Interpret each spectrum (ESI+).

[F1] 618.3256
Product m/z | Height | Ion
84.081 | 9 | C5H10N+
86.060 | 21 | C4H8NO+
116.071 | 2 | 
120.081 | 11 | C8H10N+
127.087 | 6 | C6H11N2O+
129.102 | 13 | C6H13N2O+
130.086 | 3 | 
143.082 | 6 | C6H11N2O2+
147.113 | 10 | C6H15N2O2+
155.082 | 3 | 
171.077 | 16 | C7H11N2O3+
177.103 | 14 | C10H13N2O+
226.156 | 21 | C11H20N3O2+
244.166 | 60 | C11H22N3O3+
283.177 | 4 | 
286.141 | 5 | 
300.136 | 2 | 
301.188 | 26 | C13H25N4O4+
396.225 | 5 | C18H30N5O5+
414.236 | 100 | C18H32N5O6+
448.205 | 2 | 
618.325 | 36 | C29H44N7O8+ precursor
-> [M+H]+ of C29H43N7O8; probably NCCCCC(NC(=O)C1CCCN1C(=O)CNC(=O)C1CC(O)CN1C(=O)C(Cc1ccccc1)NC(=O)CN)C(=O)O or a near isomer. (p = 0.75). Eluted at 2.2 min.
Possible structures for C29H43N7O8 [M+H]+ (probability): NCCCCC(NC(=O)C1CCCN1C(=O)CNC(=O)C1CC(O)CN1C(=O)C(Cc1ccccc1)NC(=O)CN)C(=O)O: 0.75; something else: 0.25

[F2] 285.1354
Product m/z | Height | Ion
70.065 | 3 | 
81.045 | 2 | 
82.053 | 11 | 
83.060 | 8 | C4H7N2+
93.045 | 2 | 
95.060 | 2 | 
110.071 | 100 | C5H8N3+ loss of C10H9NO2
120.081 | 24 | C8H10N+ loss of C7H7N3O2
121.040 | 1 | 
123.055 | 1 | 
130.065 | 2 | 
138.066 | 1 | 
166.061 | 6 | C7H8N3O2+ loss of C8H9N
212.118 | 13 | C13H14N3+ loss of C2H3NO2
257.140 | 3 | 
268.108 | 2 | 
285.135 | 9 | C15H17N4O2+ precursor
-> [M+H]+ of C15H16N4O2; probably CYCLO(-HIS-PHE), O=C1NC(Cc2cnc[nH]2)C(=O)NC1Cc1ccccc1 or a near isomer. Likely class: Carboxylic acids and derivatives. (p = 0.71). Eluted at 2.3 min.
Possible structures (probability): CYCLO(-HIS-PHE), O=C1NC(Cc2cnc[nH]2)C(=O)NC1Cc1ccccc1 as [M+H]+: 0.71; Phe-his, NC(Cc1ccccc1)C(=O)NC(Cc1cnc[nH]1)C(=O)O as [M+H-H2O]+: 0.09; something else: 0.20

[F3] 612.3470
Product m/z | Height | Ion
86.060 | 26 | C4H8NO+
86.096 | 11 | C5H12N+
101.071 | 6 | C4H9N2O+
129.066 | 7 | C5H9N2O2+
141.066 | 4 | C6H9N2O2+
143.082 | 7 | C6H11N2O2+
143.118 | 5 | C7H15N2O+
155.082 | 8 | C7H11N2O2+
169.134 | 13 | C9H17N2O+
171.077 | 14 | C7H11N2O3+
186.088 | 5 | C7H12N3O3+
197.129 | 12 | C10H17N2O2+
200.103 | 5 | C8H14N3O3+
212.103 | 6 | C9H14N3O3+
229.130 | 17 | C9H17N4O3+
246.109 | 100 | C9H16N3O5+
257.125 | 34 | 
268.166 | 11 | C13H22N3O3+
299.172 | 4 | 
325.187 | 9 | 
342.214 | 46 | 
370.209 | 35 | C16H28N5O5+
-> Tentative composition C26H46N9O8+. (p = 0.58). Eluted at 2.2 min.

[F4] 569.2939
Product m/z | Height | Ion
86.061 | 6 | C4H8NO+
86.097 | 8 | C5H12N+
116.071 | 26 | C5H10NO2+
127.088 | 67 | C6H11N2O+
132.067 | 20 | 
143.083 | 15 | 
155.083 | 35 | 
171.078 | 10 | 
173.094 | 19 | 
229.121 | 100 | C13H15N3O+•
245.116 | 27 | C13H15N3O2+•
246.119 | 24 | C8H16N5O4+
247.121 | 21 | C14H17NO3+•
255.148 | 16 | C14H17N5+•
268.115 | 9 | C8H18N3O7+
286.142 | 20 | 
286.180 | 13 | C18H24NO2+
302.138 | 7 | C17H20NO4+
303.142 | 10 | C10H19N6O5+
304.144 | 9 | 
312.170 | 15 | C18H22N3O2+
440.202 | 7 | C20H30N3O8+ loss of C5H11N3O
-> C25H41N6O9+; most likely C25H40N6O9 as [M+H]+. No structure assigned. This scan alone may not settle the call. (p = 0.85). Eluted at 2.3 min.
Possible structures for C25H40N6O9 [M+H]+ (probability): CC(C)CC(NC(=O)CN)C(=O)N1CC(O)CC1C(=O)NCC(=O)N1CCCC1C(=O)N1CC(O)CC1C(=O)O (in silico): 0.07; CCC(C)C(NC(=O)CN)C(=O)N1CC(O)CC1C(=O)NCC(=O)N1CCCC1C(=O)N1CC(O)CC1C(=O)O (in silico): 0.03; something else: 0.90

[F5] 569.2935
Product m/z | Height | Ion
86.060 | 11 | C4H8NO+
86.096 | 7 | C5H12N+
127.087 | 28 | C6H11N2O+
132.066 | 19 | C5H10NO3+
143.082 | 30 | C6H11N2O2+
155.082 | 15 | C7H11N2O2+
171.077 | 24 | C7H11N2O3+
183.150 | 6 | C10H19N2O+
212.104 | 2 | 
222.161 | 1 | 
240.171 | 2 | 
245.114 | 100 | 
250.156 | 9 | C13H20N3O2+
268.166 | 5 | C13H22N3O3+
297.193 | 3 | 
302.136 | 38 | C12H20N3O6+
325.188 | 7 | C15H25N4O4+
410.241 | 2 | 
438.236 | 3 | 
569.294 | 12 | C25H41N6O9+ precursor
-> Tentative composition C25H41N6O9+. (p = 0.65). Eluted at 2.3 min.
Possible structures for C25H40N6O9 [M+H]+ (probability): CC(C)CC(NC(=O)C1CCCN1C(=O)CN)C(=O)NCC(=O)N1CC(O)CC1C(=O)N1CC(O)CC1C(=O)O (in silico): 0.14; something else: 0.86

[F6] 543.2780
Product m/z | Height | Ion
127.086 | 6 | C6H11N2O+
141.102 | 13 | C7H13N2O+
164.107 | 19 | C10H14NO+
169.097 | 18 | C8H13N2O2+
200.128 | 26 | C10H18NO3+
205.097 | 27 | C11H13N2O2+
218.139 | 7 | C10H20NO4+
221.129 | 55 | C12H17N2O2+
229.155 | 5 | C11H21N2O3+
233.092 | 16 | C12H13N2O3+
239.139 | 8 | C12H19N2O3+
244.129 | 87 | C10H18N3O4+
249.124 | 100 | C13H17N2O3+
257.150 | 5 | C12H21N2O4+
267.134 | 10 | C13H19N2O4+
285.145 | 14 | 
301.151 | 7 | C12H21N4O5+
304.130 | 13 | C15H18N3O4+
379.162 | 52 | C17H23N4O6+ loss of C6H16N2O3
389.219 | 8 | C20H29N4O4+ loss of C3H10N2O5
417.214 | 20 | C21H29N4O5+ loss of C2H10N2O4
492.245 | 41 | 
-> C23H39N6O9+; most likely C23H38N6O9 as [M+H]+. No structure assigned. This scan alone may not settle the call. (p = 0.88). Eluted at 2.3 min.

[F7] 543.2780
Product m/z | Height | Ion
86.060 | 4 | 
86.096 | 5 | C5H12N+
127.087 | 16 | C6H11N2O+
132.066 | 9 | C5H10NO3+
143.118 | 16 | C7H15N2O+
155.082 | 11 | C7H11N2O2+
171.077 | 3 | 
171.113 | 3 | 
189.087 | 2 | 
203.103 | 18 | C8H15N2O4+
215.139 | 2 | 
224.103 | 2 | 
229.119 | 100 | C10H17N2O4+
242.114 | 7 | C10H16N3O4+
260.124 | 3 | 
281.125 | 2 | 
286.140 | 12 | C12H20N3O5+
297.156 | 3 | 
299.135 | 3 | 
373.172 | 24 | C15H25N4O7+ loss of C8H14N2O2
384.224 | 3 | 
412.219 | 3 | 
-> Tentative composition C23H39N6O9+. This ion alone may not settle the call. (p = 0.61). Eluted at 2.2 min.

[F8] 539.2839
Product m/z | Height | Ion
72.081 | 5 | C4H10N+
127.087 | 65 | C6H11N2O+
132.066 | 12 | C5H10NO3+
155.082 | 39 | C7H11N2O2+
158.093 | 2 | 
169.134 | 6 | C9H17N2O+
175.119 | 2 | 
183.113 | 2 | 
212.103 | 3 | 
226.156 | 4 | 
229.119 | 100 | C10H17N2O4+
236.140 | 9 | C12H18N3O2+
254.150 | 6 | C12H20N3O3+
255.145 | 7 | C11H19N4O3+
283.177 | 3 | 
286.140 | 33 | C12H20N3O5+
311.172 | 7 | C14H23N4O4+
312.167 | 7 | C13H22N5O4+
380.230 | 4 | 
383.193 | 4 | C17H27N4O6+ loss of C7H12N2O2
408.225 | 6 | C19H30N5O5+ loss of C5H9NO3
539.288 | 20 | C24H39N6O8+ precursor
-> Tentative composition C24H39N6O8+. (p = 0.61). Eluted at 2.2 min.

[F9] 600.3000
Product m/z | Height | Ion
86.060 | 22 | C4H8NO+
86.096 | 15 | C5H12N+
127.087 | 24 | C6H11N2O+
155.082 | 11 | C7H11N2O2+
171.077 | 22 | C7H11N2O3+
185.092 | 11 | C8H13N2O3+
188.103 | 10 | C7H14N3O3+
189.087 | 99 | C7H13N2O4+
195.149 | 38 | C11H19N2O+
223.145 | 14 | C12H19N2O2+
224.103 | 26 | C10H14N3O3+
242.114 | 27 | 
260.125 | 24 | 
281.125 | 15 | C12H17N4O4+
299.136 | 23 | C12H19N4O5+
310.177 | 10 | 
366.214 | 18 | C17H28N5O4+
384.225 | 85 | C17H30N5O5+
394.210 | 39 | C18H28N5O5+
412.220 | 100 | C18H30N5O6+ loss of C7H12N2O4
430.194 | 27 | C17H28N5O8+ loss of C8H14N2O2
600.301 | 12 | C25H42N7O10+ precursor
-> Tentative composition C25H42N7O10+. This scan alone may not settle the call. (p = 0.72). Eluted at 2.3 min.

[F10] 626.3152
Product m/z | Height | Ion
127.087 | 31 | C6H11N2O+
132.066 | 9 | C5H10NO3+
143.082 | 6 | C6H11N2O2+
155.082 | 18 | C7H11N2O2+
169.134 | 19 | C9H17N2O+
171.077 | 4 | C7H11N2O3+
189.087 | 10 | C7H13N2O4+
229.119 | 100 | 
242.114 | 7 | 
286.141 | 27 | 
302.135 | 19 | 
313.188 | 11 | C14H25N4O4+
341.182 | 7 | C15H25N4O5+
352.199 | 4 | 
359.156 | 6 | C14H23N4O7+
370.209 | 5 | C16H28N5O5+
380.194 | 7 | C17H26N5O5+
398.205 | 9 | C17H28N5O6+
477.246 | 3 | 
482.261 | 7 | C22H36N5O7+ loss of C5H8N2O3
495.256 | 4 | C22H35N6O7+ loss of C5H9NO3
626.315 | 10 | C27H44N7O10+ precursor
-> Tentative composition C27H44N7O10+. This ion alone may not settle the call. (p = 0.59). Eluted at 2.2 min.

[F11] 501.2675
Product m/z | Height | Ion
86.096 | 32 | C5H12N+
101.071 | 8 | C4H9N2O+
127.087 | 8 | C6H11N2O+
129.066 | 16 | C5H9N2O2+
132.066 | 100 | C5H10NO3+
143.118 | 60 | C7H15N2O+
155.082 | 16 | C7H11N2O2+
169.134 | 35 | C9H17N2O+
171.113 | 12 | C8H15N2O2+
186.088 | 7 | C7H12N3O3+
197.129 | 18 | C10H17N2O2+
200.103 | 9 | C8H14N3O3+
203.103 | 18 | C8H15N2O4+
229.130 | 17 | C9H17N4O3+
242.151 | 8 | C11H20N3O3+
257.125 | 39 | C10H17N4O4+
268.166 | 17 | C13H22N3O3+
271.177 | 15 | C12H23N4O3+
299.172 | 14 | C13H23N4O4+
325.187 | 10 | C15H25N4O4+ loss of C6H12N2O4
342.214 | 71 | C15H28N5O4+ loss of C6H9NO4
370.209 | 41 | C16H28N5O5+ loss of C5H9NO3
-> C21H37N6O8+; most likely C21H36N6O8 as [M+H]+. No structure assigned. (p = 0.80). Eluted at 2.2 min.

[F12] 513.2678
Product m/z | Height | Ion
70.065 | 32 | C4H8N+
86.060 | 15 | C4H8NO+
116.071 | 3 | 
127.087 | 12 | C6H11N2O+
143.082 | 7 | C6H11N2O2+
155.082 | 9 | C7H11N2O2+
169.134 | 5 | C9H17N2O+
171.077 | 22 | C7H11N2O3+
173.093 | 3 | 
212.104 | 4 | 
215.140 | 100 | C10H19N2O3+
229.120 | 6 | C11H13N6+
230.122 | 4 | 
242.115 | 11 | C10H16N3O4+
268.131 | 5 | 
272.162 | 15 | 
286.142 | 5 | 
313.189 | 4 | 
339.204 | 5 | 
341.184 | 3 | 
382.212 | 3 | 
385.211 | 63 | 
-> C22H37N6O8+; most likely C22H36N6O8 as [M+H]+. No structure assigned. (p = 0.73). Eluted at 2.2 min.
Possible structures for C22H36N6O8 [M+H]+ (probability): CC(C)C(NC(=O)C1CCCN1C(=O)CN)C(=O)NCC(=O)N1CCCC1C(=O)NC(CO)C(=O)O: 0.15; CC(NC(=O)C1CC(O)CN1C(=O)CNC(=O)C(NC(=O)C1CCCN1C(=O)CN)C(C)C)C(=O)O (in silico): 0.09; something else: 0.76

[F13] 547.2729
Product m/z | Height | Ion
74.060 | 24 | C3H8NO+
86.060 | 17 | C4H8NO+
86.096 | 60 | C5H12N+
132.065 | 100 | C5H10NO3+
143.118 | 69 | C7H15N2O+
145.060 | 12 | C5H9N2O3+
159.076 | 19 | C6H11N2O3+
171.113 | 15 | C8H15N2O2+
201.087 | 38 | C8H13N2O4+
219.098 | 45 | C8H15N2O5+
228.098 | 17 | C9H14N3O4+
246.108 | 21 | C9H16N3O5+
258.108 | 35 | C10H16N3O5+
272.161 | 14 | C12H22N3O4+
276.119 | 32 | C10H18N3O6+
285.120 | 19 | C11H17N4O5+
311.172 | 17 | C14H23N4O4+
359.156 | 14 | C14H23N4O7+ loss of C8H16N2O3
370.209 | 13 | 
388.220 | 27 | C16H30N5O6+ loss of C6H9NO4
398.204 | 46 | C17H28N5O6+ loss of C5H11NO4
416.215 | 53 | C17H30N5O7+ loss of C5H9NO3
-> Tentative composition C22H39N6O10+. This ion alone may not settle the call. (p = 0.59). Eluted at 2.2 min.

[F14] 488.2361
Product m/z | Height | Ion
68.049 | 7 | C4H6N+
70.065 | 10 | C4H8N+
86.060 | 96 | C4H8NO+
86.096 | 11 | C5H12N+
87.063 | 5 | 
132.066 | 8 | C5H10NO3+
143.082 | 32 | C6H11N2O2+
143.118 | 14 | C7H15N2O+
144.085 | 4 | 
148.060 | 5 | C5H10NO4+
171.077 | 56 | C7H11N2O3+
172.080 | 9 | 
189.087 | 22 | C7H13N2O4+
201.123 | 10 | C9H17N2O3+
204.098 | 3 | 
205.082 | 18 | C7H13N2O5+
228.098 | 5 | C9H14N3O4+
229.119 | 4 | 
244.166 | 6 | C11H22N3O3+
286.140 | 6 | C12H20N3O5+
317.146 | 25 | C12H21N4O6+ loss of C8H13NO3
318.131 | 100 | C14H22O8+•
-> Tentatively CC(C)CC(NC(=O)CN)C(=O)N1CC(O)CC1C(=O)NCC(=O)NC(CCC(=O)O)C(=O)O or a related isomer (C20H33N5O9, [M+H]+). (p = 0.51). Eluted at 2.2 min.
Possible structures for C20H33N5O9 [M+H]+ (probability): CC(C)CC(NC(=O)CN)C(=O)N1CC(O)CC1C(=O)NCC(=O)NC(CCC(=O)O)C(=O)O: 0.41; CCC(C)C(NC(=O)CN)C(=O)N1CC(O)CC1C(=O)NCC(=O)NC(CCC(=O)O)C(=O)O (in silico): 0.04; something else: 0.55

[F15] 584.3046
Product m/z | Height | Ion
86.060 | 5 | C4H8NO+
86.096 | 7 | C5H12N+
101.071 | 3 | 
115.087 | 3 | 
127.087 | 24 | C6H11N2O+
143.118 | 16 | C7H15N2O+
155.082 | 16 | C7H11N2O2+
171.077 | 4 | C7H11N2O3+
171.113 | 3 | 
172.108 | 3 | 
189.087 | 35 | C7H13N2O4+
226.119 | 4 | C10H16N3O3+
229.119 | 16 | 
240.172 | 2 | 
283.141 | 5 | 
286.141 | 100 | 
299.173 | 4 | 
300.120 | 6 | 
343.162 | 16 | C14H23N4O6+
368.231 | 7 | 
396.227 | 5 | 
414.201 | 14 | C19H30N2O8+•
-> Tentative composition C25H42N7O9+. (p = 0.70). Eluted at 2.3 min.

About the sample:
Organism: Burkholderia
MS platform: Orbitrap ID-X
Study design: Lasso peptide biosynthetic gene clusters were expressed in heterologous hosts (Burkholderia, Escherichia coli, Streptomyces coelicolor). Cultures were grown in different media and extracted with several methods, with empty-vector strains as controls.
Medium: 2S4G
Method: Orbitrap ID-X LC-MS/MS
Extract: butanol
Title: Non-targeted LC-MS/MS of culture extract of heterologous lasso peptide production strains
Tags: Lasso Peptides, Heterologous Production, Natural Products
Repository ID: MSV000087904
